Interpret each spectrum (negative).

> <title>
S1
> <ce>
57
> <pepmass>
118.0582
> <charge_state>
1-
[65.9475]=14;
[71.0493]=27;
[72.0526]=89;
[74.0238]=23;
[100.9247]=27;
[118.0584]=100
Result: Ion formula probably C5H9O3-. What was isolated is the M+1 isotope of that ion. Retention time: 35 s.

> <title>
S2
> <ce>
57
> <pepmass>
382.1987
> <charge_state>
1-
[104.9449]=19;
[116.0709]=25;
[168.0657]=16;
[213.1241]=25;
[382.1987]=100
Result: Composition C18H28N3O6-; not identified further. This scan alone may not settle the call. Retention time: 36 s.
Peak formulas, by exact mass: 116.0709 = C5H10NO2-; 168.0657 = C8H10NO3-; 213.1241 = C10H17N2O3- loss of C8H11NO3; 382.1987 = C18H28N3O6- (precursor)

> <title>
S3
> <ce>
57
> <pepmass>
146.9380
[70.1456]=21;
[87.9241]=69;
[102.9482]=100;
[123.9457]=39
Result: Reads as iron adduct ion (FeC2H3O4-). Retention time: 35 s.

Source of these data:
MS platform: Thermo Q Exactive HF hybrid Orbitrap
Run type: pooled QC
Run details: factor: Pool; sample source: bacterial growth media; material: Media; chromatography: HILIC; ACQUITY UPLC BEH Amide (150 x 2.1mm,1.7um)
Data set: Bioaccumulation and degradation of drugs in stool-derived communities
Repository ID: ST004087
